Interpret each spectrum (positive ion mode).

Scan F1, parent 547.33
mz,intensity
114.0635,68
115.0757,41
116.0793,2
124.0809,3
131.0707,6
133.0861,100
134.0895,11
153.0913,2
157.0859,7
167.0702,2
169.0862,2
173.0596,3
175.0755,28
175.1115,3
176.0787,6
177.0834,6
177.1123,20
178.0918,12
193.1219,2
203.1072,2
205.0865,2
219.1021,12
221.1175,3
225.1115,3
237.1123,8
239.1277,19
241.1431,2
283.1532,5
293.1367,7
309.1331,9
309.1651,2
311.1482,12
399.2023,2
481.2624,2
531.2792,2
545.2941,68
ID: Low-mass fragments fit 131.0707 C6H11O3+, 115.0757 C6H11O2+. Observed at 7.2 min.

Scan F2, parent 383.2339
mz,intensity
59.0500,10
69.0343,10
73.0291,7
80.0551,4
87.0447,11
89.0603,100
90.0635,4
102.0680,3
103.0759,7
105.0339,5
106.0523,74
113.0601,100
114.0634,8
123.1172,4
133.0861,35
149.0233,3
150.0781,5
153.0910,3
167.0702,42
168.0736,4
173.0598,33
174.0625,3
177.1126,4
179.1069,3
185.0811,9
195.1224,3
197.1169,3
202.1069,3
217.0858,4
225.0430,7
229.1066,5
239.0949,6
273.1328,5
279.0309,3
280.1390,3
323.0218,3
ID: Low-mass fragments fit 113.0601 C6H9O2+, 103.0759 C5H11O2+, 89.0603 C4H9O2+, 87.0447 C4H7O2+, 73.0291 C3H5O2+, 69.0343 C4H5O+, 59.0500 C3H7O+. Often a marker: 89.0603 (polyethylene glycol unit); isomers are possible. Observed at 7.3 min.

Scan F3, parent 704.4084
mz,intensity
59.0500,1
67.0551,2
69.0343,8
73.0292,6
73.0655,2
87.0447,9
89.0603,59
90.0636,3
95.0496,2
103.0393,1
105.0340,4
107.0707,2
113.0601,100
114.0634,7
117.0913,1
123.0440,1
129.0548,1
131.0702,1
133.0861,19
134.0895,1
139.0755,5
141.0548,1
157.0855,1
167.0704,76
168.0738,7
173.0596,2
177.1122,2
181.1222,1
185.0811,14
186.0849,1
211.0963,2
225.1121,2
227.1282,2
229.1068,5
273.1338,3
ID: Low-mass fragments fit 113.0601 C6H9O2+, 89.0603 C4H9O2+, 87.0447 C4H7O2+, 73.0292 C3H5O2+, 69.0343 C4H5O+. Often a marker: 89.0603 (polyethylene glycol unit); isomers are possible. Observed at 7.2 min.

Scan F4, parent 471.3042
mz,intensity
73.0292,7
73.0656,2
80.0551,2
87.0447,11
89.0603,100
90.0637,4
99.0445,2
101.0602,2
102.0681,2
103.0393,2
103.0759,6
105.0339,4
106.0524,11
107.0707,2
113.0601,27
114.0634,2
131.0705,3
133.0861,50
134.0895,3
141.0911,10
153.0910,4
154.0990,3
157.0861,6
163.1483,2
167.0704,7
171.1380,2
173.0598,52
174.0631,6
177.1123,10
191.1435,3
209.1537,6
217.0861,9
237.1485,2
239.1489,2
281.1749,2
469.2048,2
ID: Low-mass fragments fit 113.0601 C6H9O2+, 103.0759 C5H11O2+, 89.0603 C4H9O2+, 87.0447 C4H7O2+, 73.0292 C3H5O2+. Often a marker: 89.0603 (polyethylene glycol unit); isomers are possible. Observed at 7.4 min.

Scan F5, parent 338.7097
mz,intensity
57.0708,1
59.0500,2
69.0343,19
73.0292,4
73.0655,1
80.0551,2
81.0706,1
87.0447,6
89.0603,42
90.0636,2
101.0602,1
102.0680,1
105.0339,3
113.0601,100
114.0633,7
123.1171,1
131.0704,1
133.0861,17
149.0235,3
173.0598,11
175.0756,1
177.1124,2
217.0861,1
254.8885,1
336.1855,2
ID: Low-mass fragments fit 113.0601 C6H9O2+, 89.0603 C4H9O2+, 87.0447 C4H7O2+, 69.0343 C4H5O+. Often a marker: 89.0603 (polyethylene glycol unit); isomers are possible. Observed at 7.3 min.

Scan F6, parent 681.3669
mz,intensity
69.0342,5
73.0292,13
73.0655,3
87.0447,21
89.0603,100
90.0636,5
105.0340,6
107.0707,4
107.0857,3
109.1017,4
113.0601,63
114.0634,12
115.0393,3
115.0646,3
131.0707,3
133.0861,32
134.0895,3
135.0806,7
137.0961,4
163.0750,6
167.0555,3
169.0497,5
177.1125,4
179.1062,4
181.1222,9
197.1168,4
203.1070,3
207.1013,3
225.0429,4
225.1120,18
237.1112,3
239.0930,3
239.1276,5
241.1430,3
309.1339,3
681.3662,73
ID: Low-mass fragments fit 113.0601 C6H9O2+, 89.0603 C4H9O2+, 87.0447 C4H7O2+, 73.0292 C3H5O2+, 69.0342 C4H5O+. Often a marker: 89.0603 (polyethylene glycol unit); isomers are possible. Observed at 7.4 min.

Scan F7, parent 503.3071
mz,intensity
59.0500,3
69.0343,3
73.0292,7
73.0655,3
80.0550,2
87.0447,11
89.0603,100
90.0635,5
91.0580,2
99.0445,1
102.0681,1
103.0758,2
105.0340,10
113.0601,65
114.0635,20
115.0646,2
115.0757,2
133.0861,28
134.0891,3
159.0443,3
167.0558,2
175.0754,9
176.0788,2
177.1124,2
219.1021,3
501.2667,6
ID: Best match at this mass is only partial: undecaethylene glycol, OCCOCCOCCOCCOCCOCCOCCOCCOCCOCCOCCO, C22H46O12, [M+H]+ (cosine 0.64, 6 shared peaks). Low-mass fragments fit 113.0601 C6H9O2+, 89.0603 C4H9O2+, 87.0447 C4H7O2+, 73.0292 C3H5O2+. Often a marker: 89.0603 (polyethylene glycol unit); isomers are possible. Observed at 7.4 min.

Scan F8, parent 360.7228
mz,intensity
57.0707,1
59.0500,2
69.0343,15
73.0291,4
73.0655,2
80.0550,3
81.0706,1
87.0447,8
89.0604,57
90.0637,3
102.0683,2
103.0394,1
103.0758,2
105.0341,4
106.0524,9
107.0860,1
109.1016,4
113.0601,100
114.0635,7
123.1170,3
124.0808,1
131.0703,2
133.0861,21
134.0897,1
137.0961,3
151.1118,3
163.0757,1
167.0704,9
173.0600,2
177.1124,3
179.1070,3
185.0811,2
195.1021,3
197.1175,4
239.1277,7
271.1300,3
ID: Low-mass fragments fit 113.0601 C6H9O2+, 89.0604 C4H9O2+, 87.0447 C4H7O2+, 69.0343 C4H5O+. Often a marker: 89.0604 (polyethylene glycol unit); isomers are possible. Observed at 7.3 min.

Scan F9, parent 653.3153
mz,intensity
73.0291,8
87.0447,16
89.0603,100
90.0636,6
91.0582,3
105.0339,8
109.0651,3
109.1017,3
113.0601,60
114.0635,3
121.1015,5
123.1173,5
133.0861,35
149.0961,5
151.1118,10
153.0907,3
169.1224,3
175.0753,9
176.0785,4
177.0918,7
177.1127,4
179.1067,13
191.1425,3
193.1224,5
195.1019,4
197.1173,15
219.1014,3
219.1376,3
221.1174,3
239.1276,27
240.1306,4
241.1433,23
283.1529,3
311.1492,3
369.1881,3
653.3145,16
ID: Low-mass fragments fit 113.0601 C6H9O2+, 89.0603 C4H9O2+, 87.0447 C4H7O2+, 73.0291 C3H5O2+. Often a marker: 89.0603 (polyethylene glycol unit); isomers are possible. Observed at 7.3 min.

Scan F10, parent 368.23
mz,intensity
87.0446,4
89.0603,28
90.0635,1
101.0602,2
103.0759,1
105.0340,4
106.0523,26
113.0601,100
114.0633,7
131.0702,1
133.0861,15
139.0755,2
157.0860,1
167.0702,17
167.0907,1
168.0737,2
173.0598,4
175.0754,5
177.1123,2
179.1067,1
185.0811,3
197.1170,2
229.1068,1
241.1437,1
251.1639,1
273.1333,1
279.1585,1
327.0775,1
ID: Low-mass fragments fit 113.0601 C6H9O2+, 89.0603 C4H9O2+. Often a marker: 89.0603 (polyethylene glycol unit); isomers are possible. Observed at 7.4 min.

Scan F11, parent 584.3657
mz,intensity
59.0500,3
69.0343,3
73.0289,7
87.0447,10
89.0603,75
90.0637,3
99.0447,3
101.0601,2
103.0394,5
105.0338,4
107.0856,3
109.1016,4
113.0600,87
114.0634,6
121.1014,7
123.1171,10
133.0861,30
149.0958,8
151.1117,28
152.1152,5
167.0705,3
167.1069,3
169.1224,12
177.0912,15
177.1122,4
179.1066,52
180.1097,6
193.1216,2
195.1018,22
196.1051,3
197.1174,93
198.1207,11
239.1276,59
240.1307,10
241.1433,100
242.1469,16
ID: Low-mass fragments fit 123.1171 C9H15+, 121.1014 C9H13+, 113.0600 C6H9O2+, 89.0603 C4H9O2+, 87.0447 C4H7O2+, 73.0289 C3H5O2+. Often a marker: 89.0603 (polyethylene glycol unit); isomers are possible. Observed at 7.4 min.

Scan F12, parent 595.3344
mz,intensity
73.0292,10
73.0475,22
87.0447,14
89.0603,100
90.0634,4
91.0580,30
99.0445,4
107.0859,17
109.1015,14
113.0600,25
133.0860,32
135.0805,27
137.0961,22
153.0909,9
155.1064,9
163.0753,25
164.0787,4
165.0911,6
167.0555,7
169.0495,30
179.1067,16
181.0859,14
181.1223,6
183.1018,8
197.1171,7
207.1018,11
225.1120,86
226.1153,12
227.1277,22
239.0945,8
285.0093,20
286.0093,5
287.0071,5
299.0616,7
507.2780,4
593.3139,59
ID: Low-mass fragments fit 113.0600 C6H9O2+, 109.1015 C8H13+, 107.0859 C8H11+, 89.0603 C4H9O2+, 87.0447 C4H7O2+, 73.0292 C3H5O2+. Often a marker: 89.0603 (polyethylene glycol unit); isomers are possible. Observed at 7.3 min.

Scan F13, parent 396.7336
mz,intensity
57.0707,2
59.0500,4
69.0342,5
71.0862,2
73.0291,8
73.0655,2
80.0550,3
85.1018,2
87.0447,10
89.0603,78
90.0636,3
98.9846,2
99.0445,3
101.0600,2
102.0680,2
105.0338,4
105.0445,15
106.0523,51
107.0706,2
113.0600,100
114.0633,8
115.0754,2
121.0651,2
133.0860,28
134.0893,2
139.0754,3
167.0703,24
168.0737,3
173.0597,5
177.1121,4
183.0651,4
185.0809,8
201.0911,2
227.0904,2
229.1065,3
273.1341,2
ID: Low-mass fragments fit 113.0600 C6H9O2+, 89.0603 C4H9O2+, 87.0447 C4H7O2+, 73.0291 C3H5O2+, 69.0342 C4H5O+. Often a marker: 89.0603 (polyethylene glycol unit); isomers are possible. Observed at 7.3 min.

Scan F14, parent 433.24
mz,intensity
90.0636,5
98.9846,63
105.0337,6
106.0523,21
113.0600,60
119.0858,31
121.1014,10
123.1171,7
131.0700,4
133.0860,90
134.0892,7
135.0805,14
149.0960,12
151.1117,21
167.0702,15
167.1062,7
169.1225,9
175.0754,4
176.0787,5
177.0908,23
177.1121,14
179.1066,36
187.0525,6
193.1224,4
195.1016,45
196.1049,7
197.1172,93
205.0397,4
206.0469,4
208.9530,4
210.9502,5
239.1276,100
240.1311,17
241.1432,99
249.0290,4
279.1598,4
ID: Low-mass fragments fit 123.1171 C9H15+, 121.1014 C9H13+, 119.0858 C9H11+, 113.0600 C6H9O2+. Observed at 7.3 min.

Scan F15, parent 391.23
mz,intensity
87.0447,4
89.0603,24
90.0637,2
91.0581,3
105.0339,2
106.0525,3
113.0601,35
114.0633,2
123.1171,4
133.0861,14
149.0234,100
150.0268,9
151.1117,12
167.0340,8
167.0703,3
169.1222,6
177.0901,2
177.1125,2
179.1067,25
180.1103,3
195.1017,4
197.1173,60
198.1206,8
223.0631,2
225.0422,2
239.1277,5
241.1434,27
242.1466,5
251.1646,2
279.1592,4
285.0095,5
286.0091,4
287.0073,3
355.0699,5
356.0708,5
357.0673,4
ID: Low-mass fragments fit 113.0601 C6H9O2+, 89.0603 C4H9O2+. Often a marker: 89.0603 (polyethylene glycol unit); isomers are possible. Observed at 7.3 min.

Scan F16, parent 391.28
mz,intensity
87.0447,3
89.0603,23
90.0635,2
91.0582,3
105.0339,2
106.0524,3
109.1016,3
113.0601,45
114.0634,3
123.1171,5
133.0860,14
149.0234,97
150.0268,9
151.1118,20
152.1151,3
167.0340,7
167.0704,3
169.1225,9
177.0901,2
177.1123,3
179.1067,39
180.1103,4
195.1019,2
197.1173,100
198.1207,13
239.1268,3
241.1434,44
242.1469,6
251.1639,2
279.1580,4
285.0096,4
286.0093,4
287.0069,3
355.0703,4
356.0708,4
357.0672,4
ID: Low-mass fragments fit 123.1171 C9H15+, 113.0601 C6H9O2+, 89.0603 C4H9O2+. Often a marker: 89.0603 (polyethylene glycol unit); isomers are possible. Observed at 7.4 min.

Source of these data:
Sample origin: Theonella swinhoei
Instrument: Q Exactive
Study design: Extracts of Theonella swinhoei (white chemotype) sponges from Israel and Japan were analysed by LC-MS to study production of theonellamide peptides. Runs cover whole sponge, separated cell fractions and different extraction or acquisition settings.
Preparation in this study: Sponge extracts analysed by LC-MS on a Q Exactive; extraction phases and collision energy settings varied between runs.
Data set: Theonella swinhoei (white chemotype)
